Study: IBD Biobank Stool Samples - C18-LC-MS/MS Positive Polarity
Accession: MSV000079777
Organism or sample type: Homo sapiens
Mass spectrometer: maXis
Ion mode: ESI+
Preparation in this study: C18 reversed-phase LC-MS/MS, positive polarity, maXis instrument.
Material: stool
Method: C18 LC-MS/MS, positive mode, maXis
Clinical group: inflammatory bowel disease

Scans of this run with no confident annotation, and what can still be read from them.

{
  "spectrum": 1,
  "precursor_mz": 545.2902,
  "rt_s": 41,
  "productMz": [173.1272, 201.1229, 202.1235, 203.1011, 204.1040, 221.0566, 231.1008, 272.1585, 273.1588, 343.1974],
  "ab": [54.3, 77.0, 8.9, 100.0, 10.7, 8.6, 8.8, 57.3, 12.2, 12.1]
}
C23H41N6O9+; most likely C23H40N6O9 as [M+H]+. No structure assigned. Class: Polypeptides. Estimated probability 0.80.
Peaks: 273.1588 C16H21N2O2+; 272.1585 C12H22N3O4+; 231.1008 C14H15O3+; 203.1011 C8H15N2O4+; 201.1229 C9H17N2O3+; 173.1272 C8H17N2O2+
Possible structures for C23H40N6O9 [M+H]+ (probability): CC(NC(=O)C(NC(=O)C(N)C(C)O)C(C)C)C(=O)NC(C)C(=O)N1CCCC1C(=O)NC(CO)C(=O)O (0.46); other (0.54)

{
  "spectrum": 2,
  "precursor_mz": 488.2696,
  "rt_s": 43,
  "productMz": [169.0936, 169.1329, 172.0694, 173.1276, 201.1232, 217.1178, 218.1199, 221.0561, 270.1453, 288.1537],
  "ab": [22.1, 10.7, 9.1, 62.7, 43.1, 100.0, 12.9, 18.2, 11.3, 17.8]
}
Unknown.

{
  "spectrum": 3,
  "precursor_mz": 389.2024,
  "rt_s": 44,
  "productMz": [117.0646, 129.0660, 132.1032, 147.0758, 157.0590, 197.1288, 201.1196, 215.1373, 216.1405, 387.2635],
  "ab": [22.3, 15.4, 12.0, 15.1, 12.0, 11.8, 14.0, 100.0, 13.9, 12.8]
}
Tentative composition C16H29N4O7+. Estimated probability 0.55.
Peaks: 215.1373 C10H19N2O3+; 197.1288 C10H17N2O2+; 157.0590 C6H9N2O3+; 147.0758 C5H11N2O3+; 129.0660 C5H9N2O2+; 117.0646 C4H9N2O2+
Possible structures for C16H28N4O7 [M+H]+ (probability): CC(=O)NCCCCC(NC(C)C(=O)NC(CCC(N)=O)C(=O)O)C(=O)O (in silico) (0.09); Leu-Glu-Gln, CC(C)CC(N)C(=O)NC(CCC(=O)O)C(=O)NC(CCC(N)=O)C(=O)O (0.04); other (0.87)
